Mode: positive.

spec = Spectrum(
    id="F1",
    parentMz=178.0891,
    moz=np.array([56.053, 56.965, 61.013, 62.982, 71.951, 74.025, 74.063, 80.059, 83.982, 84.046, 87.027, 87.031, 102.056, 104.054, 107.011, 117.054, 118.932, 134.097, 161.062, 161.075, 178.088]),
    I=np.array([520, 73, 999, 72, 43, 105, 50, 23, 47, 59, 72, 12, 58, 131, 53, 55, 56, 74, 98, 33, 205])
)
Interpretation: Ion C7H16NO2S+, likely [M+H]+ of C7H15NO2S; structure open. Much of the strong signal is not assigned to this ion. Retention time: 3.2 min.

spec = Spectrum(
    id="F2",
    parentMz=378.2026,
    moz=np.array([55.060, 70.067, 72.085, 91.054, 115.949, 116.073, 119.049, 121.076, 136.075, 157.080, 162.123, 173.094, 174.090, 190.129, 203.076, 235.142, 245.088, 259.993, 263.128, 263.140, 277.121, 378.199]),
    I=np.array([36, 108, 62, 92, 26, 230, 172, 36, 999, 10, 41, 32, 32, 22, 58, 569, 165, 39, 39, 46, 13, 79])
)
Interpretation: Tentatively Tyr-Val-Pro, CC(C)C(NC(=O)C(N)Cc1ccc(O)cc1)C(=O)N1CCCC1C(=O)O or a related isomer (C19H27N3O5, [M+H]+). Likely class: Carboxylic acids and derivatives. Retention time: 3.2 min.
Peak assignments: 378.199: C19H28N3O5+ precursor; 263.140: C14H19N2O3+ loss of C5H9NO2; 136.075: C8H10NO+; 119.049: C8H7O+; 91.054: C7H7+
Chance of each structure for C19H27N3O5 [M+H]+: Val-Tyr-Pro, CC(C)C(N)C(=O)NC(Cc1ccc(O)cc1)C(=O)N1CCCC1C(=O)O (0.27); Tyr-Val-Pro, CC(C)C(NC(=O)C(N)Cc1ccc(O)cc1)C(=O)N1CCCC1C(=O)O (0.20); other (0.53)

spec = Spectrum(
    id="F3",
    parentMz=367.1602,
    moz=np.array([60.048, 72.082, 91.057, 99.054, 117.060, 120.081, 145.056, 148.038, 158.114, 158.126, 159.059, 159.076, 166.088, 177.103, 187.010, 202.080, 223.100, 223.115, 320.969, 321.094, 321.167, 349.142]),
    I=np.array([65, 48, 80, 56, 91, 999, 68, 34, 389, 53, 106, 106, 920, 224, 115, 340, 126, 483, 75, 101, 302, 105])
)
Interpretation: Tentative composition C16H28KN2O5+. Another ion of the same compound would help confirm this. Retention time: 3.2 min.

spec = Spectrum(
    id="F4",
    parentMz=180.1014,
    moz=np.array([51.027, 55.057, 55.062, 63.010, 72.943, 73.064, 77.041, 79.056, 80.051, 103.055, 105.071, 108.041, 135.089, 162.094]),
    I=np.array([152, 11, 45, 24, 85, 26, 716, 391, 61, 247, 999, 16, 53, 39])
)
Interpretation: Tentative composition C10H14NO2+. Another ion of the same compound would help confirm this. Much of the strong signal is not assigned to this ion. Retention time: 3.2 min.

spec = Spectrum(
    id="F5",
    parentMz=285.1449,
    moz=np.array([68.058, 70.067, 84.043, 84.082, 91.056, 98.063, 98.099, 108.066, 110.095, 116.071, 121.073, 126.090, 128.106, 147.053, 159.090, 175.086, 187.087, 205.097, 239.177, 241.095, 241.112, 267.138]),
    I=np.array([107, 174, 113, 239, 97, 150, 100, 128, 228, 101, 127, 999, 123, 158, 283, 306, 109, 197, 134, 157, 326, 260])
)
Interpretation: Tentative composition C13H21N2O5+. This scan alone may not settle the call. Retention time: 3.3 min.

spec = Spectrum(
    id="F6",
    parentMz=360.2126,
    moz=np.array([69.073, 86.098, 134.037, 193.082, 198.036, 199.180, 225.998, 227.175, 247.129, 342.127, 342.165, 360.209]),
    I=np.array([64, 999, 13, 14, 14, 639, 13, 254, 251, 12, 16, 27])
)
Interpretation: Ion C16H30N3O6+, likely [M+H]+ of C16H29N3O6; structure open. Retention time: 3.3 min.
Peak assignments: 247.129: C10H19N2O5+ loss of C6H11NO; 227.175: C12H23N2O2+ loss of C4H7NO4; 199.180: C11H23N2O+ loss of C5H7NO5; 86.098: C5H12N+
Chance of each structure for C16H29N3O6 [M+H]+: Ile-Ile-Asp, CCC(C)C(N)C(=O)NC(C(=O)NC(CC(=O)O)C(=O)O)C(C)CC (0.11); Ile-Leu-Asp, CCC(C)C(N)C(=O)NC(CC(C)C)C(=O)NC(CC(=O)O)C(=O)O (0.09); Leu-Ile-Asp, CCC(C)C(NC(=O)C(N)CC(C)C)C(=O)NC(CC(=O)O)C(=O)O (0.08); Leu-Leu-Asp, CC(C)CC(N)C(=O)NC(CC(C)C)C(=O)NC(CC(=O)O)C(=O)O (0.06); other (0.66)

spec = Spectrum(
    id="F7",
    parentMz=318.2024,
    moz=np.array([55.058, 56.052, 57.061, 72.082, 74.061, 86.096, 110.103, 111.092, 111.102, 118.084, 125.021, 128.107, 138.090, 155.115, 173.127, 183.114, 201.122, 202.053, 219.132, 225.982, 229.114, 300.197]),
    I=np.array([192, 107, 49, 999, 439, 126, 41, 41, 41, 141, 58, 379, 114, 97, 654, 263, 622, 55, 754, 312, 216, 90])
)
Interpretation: Tentative composition C14H28N3O5+. The call may need more than this one scan. Retention time: 3.3 min.

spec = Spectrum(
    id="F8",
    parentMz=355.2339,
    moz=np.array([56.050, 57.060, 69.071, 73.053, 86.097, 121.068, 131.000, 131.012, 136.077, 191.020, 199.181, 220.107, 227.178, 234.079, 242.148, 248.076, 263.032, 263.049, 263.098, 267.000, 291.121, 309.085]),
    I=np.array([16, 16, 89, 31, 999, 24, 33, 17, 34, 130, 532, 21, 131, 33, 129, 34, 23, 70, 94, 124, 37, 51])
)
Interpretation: By mass alone: 86.097 C5H12N+, 69.071 C5H9+. Often a marker: 86.097 (leucine or isoleucine immonium); isomers are possible. Retention time: 3.3 min.

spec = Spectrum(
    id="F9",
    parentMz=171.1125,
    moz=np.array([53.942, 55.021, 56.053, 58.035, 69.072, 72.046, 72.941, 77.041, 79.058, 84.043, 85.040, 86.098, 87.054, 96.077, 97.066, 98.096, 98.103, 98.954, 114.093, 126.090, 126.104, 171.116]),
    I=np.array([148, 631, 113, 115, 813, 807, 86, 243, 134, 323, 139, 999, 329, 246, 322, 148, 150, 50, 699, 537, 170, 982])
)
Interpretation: Precursor loses CH3NO to 126.090. By mass alone: 98.096 C6H12N+, 85.040 C3H5N2O+, 72.046 C3H6NO+. Retention time: 3.3 min.

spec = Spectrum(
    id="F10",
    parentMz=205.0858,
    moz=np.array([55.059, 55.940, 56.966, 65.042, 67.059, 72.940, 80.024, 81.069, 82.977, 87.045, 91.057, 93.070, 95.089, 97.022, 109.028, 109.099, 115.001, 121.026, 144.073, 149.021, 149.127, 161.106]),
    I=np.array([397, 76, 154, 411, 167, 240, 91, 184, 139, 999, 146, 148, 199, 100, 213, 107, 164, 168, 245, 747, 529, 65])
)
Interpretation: Tentative composition C12H13O3+. Much of the strong signal is not assigned to this ion. Retention time: 3.3 min.

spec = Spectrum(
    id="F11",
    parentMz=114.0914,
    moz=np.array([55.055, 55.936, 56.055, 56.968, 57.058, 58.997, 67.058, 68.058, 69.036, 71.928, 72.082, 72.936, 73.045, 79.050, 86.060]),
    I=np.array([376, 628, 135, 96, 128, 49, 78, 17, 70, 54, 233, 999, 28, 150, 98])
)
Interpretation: Ion formula C6H12NO+; adduct and structure open. This scan alone may not settle the call. Much of the strong signal is not assigned to this ion. Retention time: 3.3 min.

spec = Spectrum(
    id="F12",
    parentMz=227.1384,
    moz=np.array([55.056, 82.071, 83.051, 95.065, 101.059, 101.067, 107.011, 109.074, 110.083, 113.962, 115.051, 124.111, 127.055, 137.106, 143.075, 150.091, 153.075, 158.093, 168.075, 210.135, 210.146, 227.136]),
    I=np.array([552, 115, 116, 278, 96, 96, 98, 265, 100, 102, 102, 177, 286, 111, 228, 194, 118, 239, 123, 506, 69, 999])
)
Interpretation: No annotation. Retention time: 3.3 min.

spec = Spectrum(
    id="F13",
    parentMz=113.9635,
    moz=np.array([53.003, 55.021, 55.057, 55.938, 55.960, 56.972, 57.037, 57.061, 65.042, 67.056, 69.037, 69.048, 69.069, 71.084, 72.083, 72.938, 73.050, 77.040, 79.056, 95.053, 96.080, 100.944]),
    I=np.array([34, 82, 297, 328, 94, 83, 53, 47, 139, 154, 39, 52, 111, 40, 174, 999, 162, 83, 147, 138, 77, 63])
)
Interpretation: Likely inorganic or metal-containing ion. This scan alone may not settle the call. Retention time: 3.3 min.

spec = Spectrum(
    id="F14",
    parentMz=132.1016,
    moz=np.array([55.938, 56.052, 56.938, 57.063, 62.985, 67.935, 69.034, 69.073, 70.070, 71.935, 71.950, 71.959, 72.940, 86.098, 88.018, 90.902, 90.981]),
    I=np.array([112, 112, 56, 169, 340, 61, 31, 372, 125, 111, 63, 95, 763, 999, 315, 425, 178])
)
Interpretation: Ion formula C6H14NO2+; adduct and structure open. Much of the strong signal is not assigned to this ion. Retention time: 3.3 min.

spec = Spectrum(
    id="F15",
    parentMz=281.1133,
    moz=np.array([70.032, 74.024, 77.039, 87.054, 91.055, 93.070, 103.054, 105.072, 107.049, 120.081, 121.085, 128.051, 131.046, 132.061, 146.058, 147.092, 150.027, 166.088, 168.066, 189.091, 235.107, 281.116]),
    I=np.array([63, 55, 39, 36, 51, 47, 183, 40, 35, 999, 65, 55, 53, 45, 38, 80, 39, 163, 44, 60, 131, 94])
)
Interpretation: [M+H]+ of C13H16N2O5; best candidate, uncertain: beta-aspartyl-phenylalanine, NC(CC(=O)NC(Cc1ccccc1)C(=O)O)C(=O)O. Retention time: 3.3 min.
Peak assignments: 281.116: C13H17N2O5+ precursor; 235.107: C12H15N2O3+ loss of CH2O2; 189.091: C12H13O2+ loss of CH4N2O3; 168.066: C8H10NO3+ loss of C5H7NO2; 166.088: C9H12NO2+ loss of C4H5NO3; 147.092: C9H11N2+ loss of C4H6O5; 131.046: C4H7N2O3+ loss of C9H10O2; 120.081: C8H10N+ loss of C5H7NO5; 103.054: C8H7+ loss of C5H10N2O5; 93.070: C7H9+ loss of C6H8N2O5; 91.055: C7H7+ loss of C6H10N2O5; 74.024: C2H4NO2+
Chance of each structure for C13H16N2O5 [M+H]+: beta-aspartyl-phenylalanine, NC(CC(=O)NC(Cc1ccccc1)C(=O)O)C(=O)O (0.51); Asp-Phe, NC(CC(=O)O)C(=O)NC(Cc1ccccc1)C(=O)O (0.06); other (0.43)

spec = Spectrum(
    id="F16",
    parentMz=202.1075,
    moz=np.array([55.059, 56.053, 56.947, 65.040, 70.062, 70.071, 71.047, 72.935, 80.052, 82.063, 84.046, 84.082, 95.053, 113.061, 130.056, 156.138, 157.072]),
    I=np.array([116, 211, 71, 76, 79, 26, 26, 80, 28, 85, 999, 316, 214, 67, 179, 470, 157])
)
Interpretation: Ion C9H16NO4+, likely [M+H]+ of C9H15NO4; structure open. Much of the strong signal is not assigned to this ion. Retention time: 3.3 min.

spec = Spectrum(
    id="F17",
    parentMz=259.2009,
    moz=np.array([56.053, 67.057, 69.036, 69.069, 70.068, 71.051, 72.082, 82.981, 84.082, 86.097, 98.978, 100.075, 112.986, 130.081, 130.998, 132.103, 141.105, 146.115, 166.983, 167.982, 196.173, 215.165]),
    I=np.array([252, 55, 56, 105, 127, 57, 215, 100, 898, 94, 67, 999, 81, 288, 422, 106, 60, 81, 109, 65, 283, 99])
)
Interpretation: Tentative composition C13H27N2O3+. Much of the strong signal is not assigned to this ion. Retention time: 3.3 min.

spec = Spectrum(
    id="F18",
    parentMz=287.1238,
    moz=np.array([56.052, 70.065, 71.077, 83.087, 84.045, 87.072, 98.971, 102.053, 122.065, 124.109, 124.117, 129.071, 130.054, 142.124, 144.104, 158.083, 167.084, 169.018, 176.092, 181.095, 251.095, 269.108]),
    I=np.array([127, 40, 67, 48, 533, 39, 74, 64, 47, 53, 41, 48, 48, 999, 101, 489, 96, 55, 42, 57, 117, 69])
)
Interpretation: Precursor loses C5H7NO3 to 158.083, C8H13NO5 to 84.045. By mass alone: 142.124 C8H16NO+, 84.045 C4H6NO+. Often a marker: 84.045 (glutamate or glutamine fragment); isomers are possible. Retention time: 3.3 min.

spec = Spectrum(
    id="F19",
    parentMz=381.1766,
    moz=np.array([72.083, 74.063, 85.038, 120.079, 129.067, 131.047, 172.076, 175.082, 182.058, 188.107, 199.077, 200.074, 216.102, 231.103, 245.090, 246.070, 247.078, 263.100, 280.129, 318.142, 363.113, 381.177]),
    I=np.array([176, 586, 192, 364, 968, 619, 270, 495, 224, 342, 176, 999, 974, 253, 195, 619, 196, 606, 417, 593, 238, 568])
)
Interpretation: Unassigned. Retention time: 3.3 min.

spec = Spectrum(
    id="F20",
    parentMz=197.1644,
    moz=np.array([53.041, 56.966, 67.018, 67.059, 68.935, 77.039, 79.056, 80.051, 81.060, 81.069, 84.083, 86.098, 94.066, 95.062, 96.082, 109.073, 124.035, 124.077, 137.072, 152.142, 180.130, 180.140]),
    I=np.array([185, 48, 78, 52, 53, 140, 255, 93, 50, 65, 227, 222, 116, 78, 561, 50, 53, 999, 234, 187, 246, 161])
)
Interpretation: Tentative composition C11H21N2O+. The call may need more than this one scan. Retention time: 3.4 min.
Peak assignments: 124.077: C7H10NO+ loss of C4H11N; 96.082: C6H10N+ loss of C5H11NO; 94.066: C6H8N+ loss of C5H13NO; 86.098: C5H12N+ loss of C6H9NO; 81.069: C6H9+ loss of C5H12N2O; 77.039: C6H5+ loss of C5H16N2O; 67.018: C4H3O+ loss of C7H18N2

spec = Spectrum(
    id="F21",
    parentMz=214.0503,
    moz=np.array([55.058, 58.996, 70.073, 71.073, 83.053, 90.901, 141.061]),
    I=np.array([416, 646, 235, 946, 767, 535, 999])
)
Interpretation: [M+Na]+ of C7H13NO3S; best candidate, uncertain: N-Acetyl-dl-penicillamine, CC(=O)NC(C(=O)O)C(C)(C)S. Retention time: 3.4 min.

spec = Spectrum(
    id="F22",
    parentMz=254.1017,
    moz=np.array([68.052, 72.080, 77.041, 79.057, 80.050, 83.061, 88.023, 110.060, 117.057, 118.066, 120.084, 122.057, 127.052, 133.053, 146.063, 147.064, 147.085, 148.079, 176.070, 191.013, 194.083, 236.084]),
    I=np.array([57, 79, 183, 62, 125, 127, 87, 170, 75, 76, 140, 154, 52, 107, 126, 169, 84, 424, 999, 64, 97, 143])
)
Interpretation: Ion C12H16NO5+, likely [M+H]+ of C12H15NO5; structure open. Retention time: 3.4 min.
Peak assignments: 194.083: C10H12NO3+ loss of C2H4O2; 176.070: C10H10NO2+ loss of C2H6O3; 133.053: C8H7NO+•; 118.066: C8H8N+ loss of C4H8O5; 110.060: C6H8NO+ loss of C6H8O4; 80.050: C5H6N+ loss of C7H10O5

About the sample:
Source given for the study: vinegar
Instrument: Agilent 5977B,  TripleTOF5600
Sample: material: commercial vinegar
Data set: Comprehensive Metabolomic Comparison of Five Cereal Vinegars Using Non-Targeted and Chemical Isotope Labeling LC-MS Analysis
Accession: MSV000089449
